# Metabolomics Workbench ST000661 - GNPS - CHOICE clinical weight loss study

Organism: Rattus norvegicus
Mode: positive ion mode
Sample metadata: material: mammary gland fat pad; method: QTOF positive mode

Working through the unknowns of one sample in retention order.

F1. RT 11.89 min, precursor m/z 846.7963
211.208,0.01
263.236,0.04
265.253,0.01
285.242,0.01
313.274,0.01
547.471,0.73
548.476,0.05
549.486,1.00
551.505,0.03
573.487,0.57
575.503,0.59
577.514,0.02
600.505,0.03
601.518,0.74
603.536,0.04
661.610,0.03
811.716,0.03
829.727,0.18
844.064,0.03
Ion formula probably C54H104NO5+.
Peak formulas, by exact mass: m/z 547.471 C35H63O4+ | m/z 549.486 C35H65O4+ | m/z 575.503 C37H67O4+

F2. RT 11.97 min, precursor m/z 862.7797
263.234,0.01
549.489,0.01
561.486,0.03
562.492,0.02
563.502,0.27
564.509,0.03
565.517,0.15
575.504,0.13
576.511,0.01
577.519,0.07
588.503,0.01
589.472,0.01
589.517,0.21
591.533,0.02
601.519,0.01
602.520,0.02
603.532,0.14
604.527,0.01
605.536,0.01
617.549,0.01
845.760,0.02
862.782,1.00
Ion formula probably C54H104NO6+.
Peak formulas, by exact mass: m/z 561.486 C36H65O4+ | m/z 563.502 C36H67O4+ | m/z 565.517 C36H69O4+ | m/z 575.504 C37H67O4+ | m/z 577.519 C37H69O4+ | m/z 589.517 C38H69O4+ | m/z 591.533 C38H71O4+ | m/z 603.532 C39H71O4+ | m/z 617.549 C40H73O4+ | m/z 845.760 C54H101O6+ (NH3 lost) | m/z 862.782 C54H104NO6+ precursor

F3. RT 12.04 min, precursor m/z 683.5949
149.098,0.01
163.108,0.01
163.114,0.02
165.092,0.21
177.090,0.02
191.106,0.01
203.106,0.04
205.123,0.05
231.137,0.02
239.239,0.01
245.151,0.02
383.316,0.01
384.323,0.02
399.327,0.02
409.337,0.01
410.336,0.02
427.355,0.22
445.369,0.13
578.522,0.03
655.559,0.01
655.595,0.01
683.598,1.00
Ion formula probably C45H79O4+. Confidence 0.73.
Peak formulas, by exact mass: m/z 165.092 C10H13O2+ | m/z 177.090 C11H13O2+ | m/z 191.106 C12H15O2+ | m/z 203.106 C13H15O2+ | m/z 205.123 C13H17O2+ | m/z 231.137 C15H19O2+ | m/z 239.239 C16H31O+ | m/z 383.316 C23H43O4+ | m/z 399.327 C27H43O2+ | m/z 427.355 C29H47O2+ | m/z 445.369 C29H49O3+ | m/z 683.598 C45H79O4+ precursor

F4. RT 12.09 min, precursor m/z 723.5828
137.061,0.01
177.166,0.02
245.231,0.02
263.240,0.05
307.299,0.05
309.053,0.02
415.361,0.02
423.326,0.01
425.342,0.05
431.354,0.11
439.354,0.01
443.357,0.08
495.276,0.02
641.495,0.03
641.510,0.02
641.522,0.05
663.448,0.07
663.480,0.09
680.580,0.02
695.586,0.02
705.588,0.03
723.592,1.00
Precursor loses CO to 695.586, HNCO to 680.580. No confident formula. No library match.

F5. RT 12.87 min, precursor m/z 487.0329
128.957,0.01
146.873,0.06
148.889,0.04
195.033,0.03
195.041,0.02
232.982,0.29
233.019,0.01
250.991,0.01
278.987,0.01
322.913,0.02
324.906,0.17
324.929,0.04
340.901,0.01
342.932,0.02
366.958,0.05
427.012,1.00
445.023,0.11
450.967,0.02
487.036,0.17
Precursor loses C2H2O to 445.023, C2H4O2 to 427.012. No confident formula. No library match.
